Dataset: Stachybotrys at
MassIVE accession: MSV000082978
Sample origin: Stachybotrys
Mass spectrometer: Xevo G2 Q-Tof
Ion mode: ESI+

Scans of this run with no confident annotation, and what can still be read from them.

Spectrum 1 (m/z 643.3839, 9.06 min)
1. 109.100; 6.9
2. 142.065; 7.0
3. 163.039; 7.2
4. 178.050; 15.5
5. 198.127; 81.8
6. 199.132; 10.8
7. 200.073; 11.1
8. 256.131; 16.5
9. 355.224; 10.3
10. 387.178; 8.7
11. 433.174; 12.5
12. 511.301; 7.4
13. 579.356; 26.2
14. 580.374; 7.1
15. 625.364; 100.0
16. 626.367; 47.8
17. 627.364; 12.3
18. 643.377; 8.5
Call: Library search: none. Formula: undetermined. Neutral losses: H2O to 625.364. Low-mass fragments fit 142.065 C10H8N+.

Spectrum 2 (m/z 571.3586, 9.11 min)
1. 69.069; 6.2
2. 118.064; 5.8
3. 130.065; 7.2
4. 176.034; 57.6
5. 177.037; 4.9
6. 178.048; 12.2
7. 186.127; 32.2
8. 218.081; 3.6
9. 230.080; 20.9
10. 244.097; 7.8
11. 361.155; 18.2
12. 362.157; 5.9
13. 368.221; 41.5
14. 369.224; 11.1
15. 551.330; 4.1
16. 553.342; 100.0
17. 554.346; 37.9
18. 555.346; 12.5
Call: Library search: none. Formula: undetermined. Neutral losses: H2O to 553.342. Low-mass fragments fit 130.065 C9H8N+, 118.064 C8H8N+, 69.069 C5H9+.

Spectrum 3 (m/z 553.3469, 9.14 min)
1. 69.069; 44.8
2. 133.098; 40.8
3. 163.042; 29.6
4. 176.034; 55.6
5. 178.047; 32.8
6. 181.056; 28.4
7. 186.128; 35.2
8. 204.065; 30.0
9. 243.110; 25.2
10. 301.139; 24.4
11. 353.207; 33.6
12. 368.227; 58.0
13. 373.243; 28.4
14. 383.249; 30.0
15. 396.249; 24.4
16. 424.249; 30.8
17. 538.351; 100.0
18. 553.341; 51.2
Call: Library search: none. Formula: undetermined. Low-mass fragments fit 69.069 C5H9+.

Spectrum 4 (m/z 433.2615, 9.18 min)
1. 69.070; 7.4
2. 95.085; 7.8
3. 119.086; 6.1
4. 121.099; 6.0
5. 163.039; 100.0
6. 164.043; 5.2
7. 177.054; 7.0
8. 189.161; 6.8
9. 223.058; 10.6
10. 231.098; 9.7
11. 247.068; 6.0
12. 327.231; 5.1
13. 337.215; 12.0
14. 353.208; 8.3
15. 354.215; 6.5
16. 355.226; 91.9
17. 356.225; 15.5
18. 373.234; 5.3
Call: Ion C25H37O6+, likely [M+H]+ of C25H36O6; structure open.
Candidates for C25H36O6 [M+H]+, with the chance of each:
- CC(=O)OCc1cc(O)c(CC=C(C)CCC=C(C)CCCC(C)(C)O)c(O)c1C=O (in silico): 13%
- none of these: 87%
Peaks:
- 69.070 C5H9+
- 95.085 C7H11+
- 119.086 C9H11+
- 163.039 C9H7O3+
- 177.054 C10H9O3+
- 327.231 C22H31O2+
- 337.215 C23H29O2+ loss of C2H8O4
- 355.226 C23H31O3+ loss of C2H6O3
- 373.234 C23H33O4+ loss of C2H4O2

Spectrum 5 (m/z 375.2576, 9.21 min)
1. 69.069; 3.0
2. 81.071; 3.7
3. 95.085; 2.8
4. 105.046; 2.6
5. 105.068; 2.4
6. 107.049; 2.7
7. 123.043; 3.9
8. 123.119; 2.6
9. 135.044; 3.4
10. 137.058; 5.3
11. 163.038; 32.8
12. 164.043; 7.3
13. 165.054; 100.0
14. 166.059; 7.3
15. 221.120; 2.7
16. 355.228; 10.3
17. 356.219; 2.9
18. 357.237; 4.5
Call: Ion C23H35O4+, likely [M+H]+ of C23H34O4; structure open.
Candidates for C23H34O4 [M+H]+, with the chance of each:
- C=C(CCC1C(C)CCCC1(C)C)C(O)Cc1c(O)cc(C)c(C=O)c1O: 26%
- CC(=CCc1c(O)cc(C)c(C=O)c1O)CCC=C(C)CCCC(C)(C)O (in silico): 4%
- none of these: 70%
Peaks:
- 137.058 C8H9O2+
- 163.038 C9H7O3+
- 165.054 C9H9O3+

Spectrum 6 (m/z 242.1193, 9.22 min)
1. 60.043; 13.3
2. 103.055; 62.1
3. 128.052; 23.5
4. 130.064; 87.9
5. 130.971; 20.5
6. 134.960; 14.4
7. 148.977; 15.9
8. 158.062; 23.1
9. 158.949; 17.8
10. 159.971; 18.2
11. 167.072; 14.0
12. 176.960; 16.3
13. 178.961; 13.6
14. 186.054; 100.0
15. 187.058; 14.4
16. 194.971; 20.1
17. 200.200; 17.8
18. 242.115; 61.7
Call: Ion C15H16NO2+, likely [M+H]+ of C15H15NO2; structure open. Some main peaks are unassigned, so the spectrum may be mixed.

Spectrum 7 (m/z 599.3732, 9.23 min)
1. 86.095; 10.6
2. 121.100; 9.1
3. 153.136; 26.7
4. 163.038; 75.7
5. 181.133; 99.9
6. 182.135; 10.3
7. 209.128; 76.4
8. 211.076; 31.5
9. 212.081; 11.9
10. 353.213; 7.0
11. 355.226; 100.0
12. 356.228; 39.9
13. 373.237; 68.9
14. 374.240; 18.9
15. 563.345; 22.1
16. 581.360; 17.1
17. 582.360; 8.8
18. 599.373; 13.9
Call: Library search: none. Tentative formulas, best first: C34H51N2O7+ (score 0.39, explains 86%). Neutral losses: 2 H2O to 563.345. Low-mass fragments fit 121.100 C9H13+, 86.095 C5H12N+.

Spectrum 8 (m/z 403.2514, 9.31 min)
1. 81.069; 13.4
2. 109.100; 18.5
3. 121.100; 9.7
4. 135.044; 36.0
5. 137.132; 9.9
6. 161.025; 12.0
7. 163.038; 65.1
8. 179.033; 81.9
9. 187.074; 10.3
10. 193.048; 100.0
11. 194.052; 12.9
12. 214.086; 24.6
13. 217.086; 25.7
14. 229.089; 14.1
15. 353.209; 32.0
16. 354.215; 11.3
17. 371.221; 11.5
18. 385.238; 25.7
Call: Ion C24H35O5+, likely [M+H]+ of C24H34O5; structure open.
Peaks:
- 81.069 C6H9+
- 109.100 C8H13+
- 121.100 C9H13+
- 135.044 C8H7O2+
- 137.132 C10H17+
- 163.038 C9H7O3+
- 179.033 C9H7O4+
- 193.048 C10H9O4+
- 217.086 C13H13O3+
- 353.209 C23H29O3+ loss of CH6O2
- 371.221 C23H31O4+ loss of CH4O
- 385.238 C24H33O4+ loss of H2O

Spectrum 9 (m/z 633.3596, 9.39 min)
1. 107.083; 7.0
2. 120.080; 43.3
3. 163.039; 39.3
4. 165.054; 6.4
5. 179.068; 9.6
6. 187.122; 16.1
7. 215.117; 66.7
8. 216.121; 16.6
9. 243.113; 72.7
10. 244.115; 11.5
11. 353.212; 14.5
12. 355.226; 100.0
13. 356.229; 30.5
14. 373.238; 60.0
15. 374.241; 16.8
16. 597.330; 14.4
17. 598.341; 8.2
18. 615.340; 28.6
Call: Ion formula probably C37H49N2O7+.
Peaks:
- 120.080 C8H10N+
- 163.039 C9H7O3+
- 165.054 C9H9O3+
- 187.122 C12H15N2+
- 215.117 C13H15N2O+
- 243.113 C14H15N2O2+
- 353.212 C23H29O3+
- 355.226 C23H31O3+
- 373.238 C23H33O4+
- 597.330 C37H45N2O5+ loss of 2 H2O
- 615.340 C37H47N2O6+ loss of H2O

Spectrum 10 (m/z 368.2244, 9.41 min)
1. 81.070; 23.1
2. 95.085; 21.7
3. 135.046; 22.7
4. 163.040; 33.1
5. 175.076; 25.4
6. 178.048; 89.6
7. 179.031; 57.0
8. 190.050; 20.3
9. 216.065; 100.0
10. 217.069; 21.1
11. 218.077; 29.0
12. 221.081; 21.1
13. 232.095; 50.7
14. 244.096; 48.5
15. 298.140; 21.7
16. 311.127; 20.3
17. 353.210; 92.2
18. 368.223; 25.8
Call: Ion formula probably C23H30NO3+.
Peaks:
- 81.070 C6H9+
- 95.085 C7H11+
- 175.076 C11H11O2+
- 190.050 C10H8NO3+
- 216.065 C12H10NO3+
- 232.095 C13H14NO3+
- 244.096 C14H14NO3+
- 368.223 C23H30NO3+ precursor

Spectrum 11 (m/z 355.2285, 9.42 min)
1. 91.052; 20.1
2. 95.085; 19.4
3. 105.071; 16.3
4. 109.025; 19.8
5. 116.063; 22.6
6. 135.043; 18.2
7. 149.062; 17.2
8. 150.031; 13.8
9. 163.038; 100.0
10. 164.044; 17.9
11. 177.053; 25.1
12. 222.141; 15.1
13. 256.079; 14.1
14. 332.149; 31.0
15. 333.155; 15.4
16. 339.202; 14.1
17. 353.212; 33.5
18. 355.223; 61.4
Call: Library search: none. Formula: undetermined. Low-mass fragments fit 105.071 C8H9+, 95.085 C7H11+.

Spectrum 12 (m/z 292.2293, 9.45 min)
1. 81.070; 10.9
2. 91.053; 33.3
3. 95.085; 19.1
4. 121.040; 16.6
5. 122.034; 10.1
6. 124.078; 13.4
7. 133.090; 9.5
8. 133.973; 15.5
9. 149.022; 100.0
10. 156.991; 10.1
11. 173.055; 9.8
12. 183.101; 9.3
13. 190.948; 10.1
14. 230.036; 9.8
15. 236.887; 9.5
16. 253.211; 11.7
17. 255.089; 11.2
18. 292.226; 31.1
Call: Ion formula probably C18H30NO2+. Some main peaks are unassigned, so the spectrum may be mixed.

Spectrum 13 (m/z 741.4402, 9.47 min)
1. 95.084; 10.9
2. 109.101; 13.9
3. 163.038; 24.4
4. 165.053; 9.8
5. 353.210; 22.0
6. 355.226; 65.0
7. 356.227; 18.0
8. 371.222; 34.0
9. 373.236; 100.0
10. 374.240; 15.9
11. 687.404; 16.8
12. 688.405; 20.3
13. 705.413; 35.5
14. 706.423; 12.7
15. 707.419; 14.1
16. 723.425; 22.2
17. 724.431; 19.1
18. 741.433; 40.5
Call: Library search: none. Formula: undetermined. Neutral losses: H2O to 723.425, 2 H2O to 705.413. Low-mass fragments fit 109.101 C8H13+.

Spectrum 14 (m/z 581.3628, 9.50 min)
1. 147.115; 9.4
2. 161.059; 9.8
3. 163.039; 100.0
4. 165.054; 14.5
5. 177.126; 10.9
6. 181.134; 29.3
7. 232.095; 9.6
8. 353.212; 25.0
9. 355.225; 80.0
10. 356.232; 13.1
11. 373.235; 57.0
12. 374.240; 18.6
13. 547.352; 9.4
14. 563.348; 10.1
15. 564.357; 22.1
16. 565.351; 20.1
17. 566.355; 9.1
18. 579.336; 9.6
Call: Ion formula probably C34H49N2O6+.
Candidates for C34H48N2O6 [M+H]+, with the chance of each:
- CCCCCC(O)c1cc(-c2nnc(-c3ccc(C(=O)OC)cc3)o2)cc(C(O)CCCCC)c1C(O)CCCCC: 14%
- none of these: 86%
Peaks:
- 161.059 C10H9O2+
- 163.039 C9H7O3+
- 165.054 C9H9O3+
- 177.126 C12H17O+
- 181.134 C10H17N2O+
- 232.095 C13H14NO3+
- 353.212 C23H29O3+
- 355.225 C23H31O3+
- 563.348 C34H47N2O5+ loss of H2O
- 564.357 C34H48N2O5+•

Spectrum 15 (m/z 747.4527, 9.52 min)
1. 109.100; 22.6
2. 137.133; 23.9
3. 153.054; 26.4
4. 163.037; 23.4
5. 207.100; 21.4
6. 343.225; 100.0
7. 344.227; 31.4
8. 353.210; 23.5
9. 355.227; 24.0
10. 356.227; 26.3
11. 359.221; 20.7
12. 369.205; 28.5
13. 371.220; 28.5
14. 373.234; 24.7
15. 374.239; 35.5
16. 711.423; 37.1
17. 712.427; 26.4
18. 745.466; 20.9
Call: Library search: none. Formula: undetermined. Neutral losses: 2 H2O to 711.423. Low-mass fragments fit 137.133 C10H17+.
